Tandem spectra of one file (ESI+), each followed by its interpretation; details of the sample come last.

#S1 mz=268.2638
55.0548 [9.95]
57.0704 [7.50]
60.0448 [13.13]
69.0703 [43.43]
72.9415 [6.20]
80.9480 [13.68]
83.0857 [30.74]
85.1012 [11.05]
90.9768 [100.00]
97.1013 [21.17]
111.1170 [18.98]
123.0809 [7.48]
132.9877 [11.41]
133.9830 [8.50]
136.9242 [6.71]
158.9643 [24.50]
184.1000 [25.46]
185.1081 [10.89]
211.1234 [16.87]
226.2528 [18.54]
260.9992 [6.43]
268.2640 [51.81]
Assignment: Tentative composition C17H34NO+. It comes off at 6.9 min.

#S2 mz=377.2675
55.0548 [2.97] [C4H7+]
64.9046 [2.52]
66.9838 [2.43]
69.9082 [2.46]
87.0443 [3.63] [C4H7O2+]
89.0598 [4.69]
90.9767 [7.75]
99.0440 [3.52] [C5H7O2+]
106.9507 [3.46]
113.0598 [7.14] [C6H9O2+]
125.0212 [18.84] [C4H6NaO3+]
175.0345 [3.16]
336.1720 [3.92]
377.2665 [100.00] [C21H38NaO4+ (precursor)]
Assignment: Likely formula C21H38O4 ([M+Na]+, ion C21H38NaO4+). A better scan would help confirm this. (p = 0.71). It comes off at 6.8 min.
Chance of each structure for C21H38O4 [M+Na]+: Persenone B, CCCCCCCCCCCCCC=CC(=O)CC(O)COC(C)=O, p=0.34; other, p=0.66

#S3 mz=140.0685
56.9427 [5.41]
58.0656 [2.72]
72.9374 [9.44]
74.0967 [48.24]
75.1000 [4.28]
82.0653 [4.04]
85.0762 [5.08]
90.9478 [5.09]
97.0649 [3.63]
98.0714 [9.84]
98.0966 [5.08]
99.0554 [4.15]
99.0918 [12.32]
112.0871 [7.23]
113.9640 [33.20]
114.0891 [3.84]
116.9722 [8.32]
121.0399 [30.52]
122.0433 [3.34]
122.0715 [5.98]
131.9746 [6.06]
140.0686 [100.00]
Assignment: Low-mass fragments fit 99.0554 C4H7N2O+, 98.0714 C4H8N3+, 58.0656 C3H8N+. It comes off at 6.7 min.

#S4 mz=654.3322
57.0704 [91.65] [C4H9+]
83.0493 [30.52] [C5H7O+]
91.0543 [9.40] [C7H7+]
91.8904 [10.39]
91.8930 [7.06]
105.0701 [6.46] [C8H9+]
147.1173 [65.33] [C11H15+]
148.1207 [12.70]
161.1324 [8.33] [C12H17+]
163.0160 [6.12] [C5H8O4P+]
175.0155 [6.09] [C6H8O4P+]
187.8208 [6.22]
227.0474 [8.61] [C10H12O4P+]
239.0472 [20.48] [C11H12O4P+]
337.0241 [100.00] [C11H15O8P2+]
393.0866 [41.46] [C15H23O8P2+]
469.1187 [15.69] [C21H27O8P2+]
525.1813 [17.19] [C25H35O8P2+]
581.2439 [38.60] [C29H43O8P2+ (loss of C4H11N)]
582.2480 [16.85]
637.3071 [15.50] [C33H51O8P2+ (loss of NH3)]
638.3085 [7.55]
Assignment: Likely formula C33H50O8P2 ([M+NH4]+, ion C33H54NO8P2+). (p = 0.75). It comes off at 6.8 min.
Chance of each structure for C33H50O8P2 [M+NH4]+: CC(C)(C)c1ccc(OP2(=O)OCC3(CO2)COP(=O)(Oc2ccc(C(C)(C)C)cc2C(C)(C)C)OC3)c(C(C)(C)C)c1, p=0.39; other, p=0.61

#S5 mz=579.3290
57.0705 [5.09] [C4H9+]
145.0055 [5.48] [C5H6O3P+]
152.9951 [15.95] [C3H6O5P+]
162.9790 [15.60] [C4H4O5P+]
180.9899 [100.00] [C4H6O6P+]
191.0111 [8.36] [C6H8O5P+]
207.0056 [5.44] [C6H8O6P+]
216.9899 [7.75] [C7H6O6P+]
219.0055 [16.66] [C7H8O6P+]
235.0002 [43.82] [C7H8O7P+]
236.0042 [5.36]
237.0527 [15.66] [C8H14O6P+]
244.9846 [17.22] [C8H6O7P+]
262.9952 [93.60] [C8H8O8P+]
263.9991 [8.59]
293.1160 [5.57] [C12H22O6P+]
319.0585 [13.77]
449.1941 [5.96] [C20H34O9P+]
Assignment: Likely formula C28H51O10P ([M+H]+, ion C28H52O10P+). (p = 0.86). It comes off at 6.7 min.
Chance of each structure for C28H51O10P [M+H]+: CCCCOC(=O)CC(C(=O)OCCCC)P(=O)(OCCCC)C(CC(=O)OCCCC)C(=O)OCCCC (in silico), p=0.18; other, p=0.82

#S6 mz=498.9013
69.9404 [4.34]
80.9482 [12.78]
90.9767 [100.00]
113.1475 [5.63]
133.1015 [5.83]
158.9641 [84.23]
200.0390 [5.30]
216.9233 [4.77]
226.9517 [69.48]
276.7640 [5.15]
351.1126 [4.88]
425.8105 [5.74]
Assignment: Likely salt cluster ion: C7H3O10F6Na6+. (p = 0.96). It comes off at 6.9 min.

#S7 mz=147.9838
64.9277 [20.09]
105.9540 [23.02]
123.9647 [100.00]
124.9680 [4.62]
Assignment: Reads as inorganic or metal-containing ion. (p = 0.80). It comes off at 6.9 min.

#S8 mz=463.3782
69.0703 [16.85] [C5H9+]
81.0702 [5.15] [C6H9+]
83.0857 [8.70] [C6H11+]
97.1013 [5.21] [C7H13+]
149.0964 [5.81] [C10H13O+]
163.1118 [5.44] [C11H15O+]
164.0835 [10.69] [C10H12O2+•]
165.0913 [100.00] [C10H13O2+]
166.0945 [8.91]
177.0913 [5.43] [C11H13O2+]
191.1070 [5.62] [C12H15O2+]
203.1069 [4.44] [C13H15O2+]
205.1227 [12.93] [C13H17O2+]
427.3577 [12.26] [C29H47O2+ (loss of 2 H2O)]
428.3645 [19.51] [C29H48O2+•]
Assignment: [M+H]+ of C29H50O4; a weak lead is Cc1c(C)c2c(c(C)c1O)CCC(C)(CCCC(C)CCCC(C)(O)CCCC(C)(C)O)O2 or something close to it. (p = 0.51). It comes off at 6.8 min.
Chance of each structure for C29H50O4 [M+H]+: Cc1c(C)c2c(c(C)c1O)CCC(C)(CCCC(C)CCCC(C)(O)CCCC(C)(C)O)O2, p=0.15; Cc1c(C)c2c(c(C)c1O)CCC(C)(CCCC(C)CC(O)CC(C)CCCC(C)(C)O)O2, p=0.05; other, p=0.80

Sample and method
Organism: Homo sapiens
MS platform: Q Exactive
Study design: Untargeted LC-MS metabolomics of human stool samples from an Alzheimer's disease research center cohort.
Material: stool
Dataset: U19 Stanford ADRC Samples
